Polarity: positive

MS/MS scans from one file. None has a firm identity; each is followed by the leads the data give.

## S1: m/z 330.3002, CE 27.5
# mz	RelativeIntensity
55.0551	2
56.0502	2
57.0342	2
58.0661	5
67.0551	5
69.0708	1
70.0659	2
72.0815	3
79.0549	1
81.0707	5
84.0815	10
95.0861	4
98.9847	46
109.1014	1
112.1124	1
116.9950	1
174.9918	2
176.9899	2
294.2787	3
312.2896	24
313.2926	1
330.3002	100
Ion C19H40NO3+, likely [M+H]+ of C19H39NO3; structure open.

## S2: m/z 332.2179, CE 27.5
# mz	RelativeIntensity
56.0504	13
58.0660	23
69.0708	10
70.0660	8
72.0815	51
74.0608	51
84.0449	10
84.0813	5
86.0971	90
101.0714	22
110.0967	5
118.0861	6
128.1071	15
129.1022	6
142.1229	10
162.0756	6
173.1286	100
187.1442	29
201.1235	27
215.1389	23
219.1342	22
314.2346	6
Ion C15H30N3O5+, likely [M+H]+ of C15H29N3O5; structure open. Estimated probability 0.96.
Assigned peaks: 56.0504 = C3H6N+ | 58.0660 = C3H8N+ | 69.0708 = C5H9+ | 70.0660 = C4H8N+ | 72.0815 = C4H10N+ | 74.0608 = C3H8NO+ | 84.0449 = C4H6NO+ | 84.0813 = C5H10N+ | 86.0971 = C5H12N+ | 101.0714 = C4H9N2O+ | 110.0967 = C7H12N+ | 118.0861 = C5H12NO2+ | 128.1071 = C7H14NO+ | 129.1022 = C6H13N2O+ | 142.1229 = C8H16NO+ | 162.0756 = C6H12NO4+ | 173.1286 = C8H17N2O2+ | 187.1442 = C9H19N2O2+ | 201.1235 = C9H17N2O3+ | 215.1389 = C10H19N2O3+ | 219.1342 = C9H19N2O4+
Candidates for C15H29N3O5 [M+H]+, with the chance of each: Leu-Thr-Val, CC(C)CC(N)C(=O)NC(C(=O)NC(C(=O)O)C(C)C)C(C)O: 0.07 | Val-Thr-Leu, CC(C)CC(NC(=O)C(NC(=O)C(N)C(C)C)C(C)O)C(=O)O: 0.07 | none of these: 0.86

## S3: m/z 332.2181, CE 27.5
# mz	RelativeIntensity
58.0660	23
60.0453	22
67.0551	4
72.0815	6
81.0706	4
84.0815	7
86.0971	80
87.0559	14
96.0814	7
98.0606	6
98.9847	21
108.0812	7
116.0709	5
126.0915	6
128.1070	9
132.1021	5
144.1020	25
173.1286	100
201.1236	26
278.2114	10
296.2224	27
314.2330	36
Ion C15H30N3O5+, likely [M+H]+ of C15H29N3O5; structure open. Estimated probability 0.81.
Assigned peaks: 58.0660 = C3H8N+ | 60.0453 = C2H6NO+ | 67.0551 = C5H7+ | 72.0815 = C4H10N+ | 84.0815 = C5H10N+ | 86.0971 = C5H12N+ | 87.0559 = C3H7N2O+ | 96.0814 = C6H10N+ | 98.0606 = C5H8NO+ | 108.0812 = C7H10N+ | 116.0709 = C5H10NO2+ | 126.0915 = C7H12NO+ | 128.1070 = C7H14NO+ | 132.1021 = C6H14NO2+ | 144.1020 = C7H14NO2+ | 173.1286 = C8H17N2O2+ | 201.1236 = C9H17N2O3+
Candidates for C15H29N3O5 [M+H]+, with the chance of each: Ser-Ile-Leu, CCC(C)C(NC(=O)C(N)CO)C(=O)NC(CC(C)C)C(=O)O: 0.14 | Ser-Ile-Ile, CCC(C)C(NC(=O)C(NC(=O)C(N)CO)C(C)CC)C(=O)O: 0.13 | Ser-Leu-Leu, CC(C)CC(NC(=O)C(CC(C)C)NC(=O)C(N)CO)C(=O)O: 0.10 | Ile-Ser-Ile, CCC(C)C(N)C(=O)NC(CO)C(=O)NC(C(=O)O)C(C)CC: 0.06 | Ser-Leu-Ile, CCC(C)C(NC(=O)C(CC(C)C)NC(=O)C(N)CO)C(=O)O: 0.06 | none of these: 0.51

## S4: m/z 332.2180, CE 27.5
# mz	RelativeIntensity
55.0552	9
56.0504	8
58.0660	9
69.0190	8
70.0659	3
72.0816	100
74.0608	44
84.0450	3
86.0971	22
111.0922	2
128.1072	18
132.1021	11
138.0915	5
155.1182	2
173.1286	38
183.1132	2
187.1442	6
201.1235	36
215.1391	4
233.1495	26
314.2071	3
Ion C15H30N3O5+, likely [M+H]+ of C15H29N3O5; structure open. Estimated probability 0.97.
Assigned peaks: 55.0552 = C4H7+ | 56.0504 = C3H6N+ | 58.0660 = C3H8N+ | 72.0816 = C4H10N+ | 74.0608 = C3H8NO+ | 86.0971 = C5H12N+ | 128.1072 = C7H14NO+ | 132.1021 = C6H14NO2+ | 138.0915 = C8H12NO+ | 173.1286 = C8H17N2O2+ | 187.1442 = C9H19N2O2+ | 201.1235 = C9H17N2O3+ | 233.1495 = C10H21N2O4+ (C5H9NO lost)
Candidates for C15H29N3O5 [M+H]+, with the chance of each: Leu-Thr-Val, CC(C)CC(N)C(=O)NC(C(=O)NC(C(=O)O)C(C)C)C(C)O: 0.07 | Val-Thr-Leu, CC(C)CC(NC(=O)C(NC(=O)C(N)C(C)C)C(C)O)C(=O)O: 0.07 | none of these: 0.86

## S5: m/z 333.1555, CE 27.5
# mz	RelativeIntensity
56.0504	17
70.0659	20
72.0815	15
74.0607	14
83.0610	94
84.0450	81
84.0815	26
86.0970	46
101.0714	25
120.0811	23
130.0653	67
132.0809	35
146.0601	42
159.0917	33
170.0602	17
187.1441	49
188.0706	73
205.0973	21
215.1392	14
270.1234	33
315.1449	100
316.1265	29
Tentatively Glutaminyl-tryptophan, NC(=O)CCC(N)C(=O)NC(Cc1c[nH]c2ccccc12)C(=O)O or a related isomer (C16H20N4O4, [M+H]+). Estimated probability 0.62.
Assigned peaks: 56.0504 = C3H6N+ | 70.0659 = C4H8N+ | 72.0815 = C4H10N+ | 74.0607 = C3H8NO+ | 83.0610 = C4H7N2+ | 84.0450 = C4H6NO+ | 84.0815 = C5H10N+ | 86.0970 = C5H12N+ | 101.0714 = C4H9N2O+ | 120.0811 = C8H10N+ | 130.0653 = C9H8N+ | 132.0809 = C9H10N+ | 146.0601 = C9H8NO+ | 159.0917 = C10H11N2+ | 170.0602 = C11H8NO+ | 188.0706 = C11H10NO2+ | 205.0973 = C11H13N2O2+ | 270.1234 = C15H16N3O2+ (CH5NO2 lost) | 315.1449 = C16H19N4O3+ (H2O lost)
Candidates for C16H20N4O4 [M+H]+, with the chance of each: Glutaminyl-tryptophan, NC(=O)CCC(N)C(=O)NC(Cc1c[nH]c2ccccc12)C(=O)O: 0.62 | NC(=O)C(N)CCC(=O)NC(Cc1c[nH]c2ccccc12)C(=O)O: 0.04 | none of these: 0.34

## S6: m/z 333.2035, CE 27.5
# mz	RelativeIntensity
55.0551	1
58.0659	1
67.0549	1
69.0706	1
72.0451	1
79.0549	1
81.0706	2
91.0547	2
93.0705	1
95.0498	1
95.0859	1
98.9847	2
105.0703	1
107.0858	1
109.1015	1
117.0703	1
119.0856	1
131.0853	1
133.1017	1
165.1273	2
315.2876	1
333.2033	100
Ion formula probably C18H30NaO4+. Estimated probability 0.70.
Assigned peaks: 55.0551 = C4H7+ | 67.0549 = C5H7+ | 69.0706 = C5H9+ | 79.0549 = C6H7+ | 81.0706 = C6H9+ | 91.0547 = C7H7+ | 93.0705 = C7H9+ | 95.0498 = C6H7O+ | 95.0859 = C7H11+ | 105.0703 = C8H9+ | 107.0858 = C8H11+ | 109.1015 = C8H13+ | 117.0703 = C9H9+ | 119.0856 = C9H11+ | 131.0853 = C10H11+ | 133.1017 = C10H13+ | 165.1273 = C11H17O+ | 333.2033 = C18H30NaO4+ (precursor)

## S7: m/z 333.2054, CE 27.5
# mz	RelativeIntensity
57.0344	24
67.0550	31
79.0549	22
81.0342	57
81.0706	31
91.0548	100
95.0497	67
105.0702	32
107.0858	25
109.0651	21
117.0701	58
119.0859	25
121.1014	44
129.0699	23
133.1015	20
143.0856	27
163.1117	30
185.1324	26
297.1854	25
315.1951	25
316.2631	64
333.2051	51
Ion C20H29O4+, likely [M+H]+ of C20H28O4; structure open. Estimated probability 0.85.
Assigned peaks: 57.0344 = C3H5O+ | 67.0550 = C5H7+ | 79.0549 = C6H7+ | 81.0342 = C5H5O+ | 81.0706 = C6H9+ | 91.0548 = C7H7+ | 95.0497 = C6H7O+ | 105.0702 = C8H9+ | 107.0858 = C8H11+ | 109.0651 = C7H9O+ | 117.0701 = C9H9+ | 119.0859 = C9H11+ | 121.1014 = C9H13+ | 129.0699 = C10H9+ | 133.1015 = C10H13+ | 143.0856 = C11H11+ | 163.1117 = C11H15O+ | 185.1324 = C14H17+ | 297.1854 = C20H25O2+ (2 H2O lost) | 333.2051 = C20H29O4+ (precursor)
Candidates for C20H28O4 [M+H]+, with the chance of each: Marrubiin, CC1CC2OC(=O)C3(C)CCCC(C)(C23)C1(O)CCc1ccoc1: 0.46 | CC1CC(O)C2(C)C(C(=O)O)=CCCC2C1(C)CCc1ccoc1: 0.14 | none of these: 0.40

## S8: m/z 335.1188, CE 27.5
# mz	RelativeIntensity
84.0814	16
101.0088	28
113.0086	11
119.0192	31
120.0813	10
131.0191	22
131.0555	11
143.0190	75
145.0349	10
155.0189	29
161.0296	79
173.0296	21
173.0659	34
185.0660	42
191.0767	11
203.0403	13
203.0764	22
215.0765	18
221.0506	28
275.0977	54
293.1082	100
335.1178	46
Precursor loses C2H2O to 293.1082, C2H4O2 to 275.0977, C5H8O4 to 203.0764, C6H10O5 to 173.0659. By mass alone: 120.0813 C8H10N+, 84.0814 C5H10N+. Formula: undetermined. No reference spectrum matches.
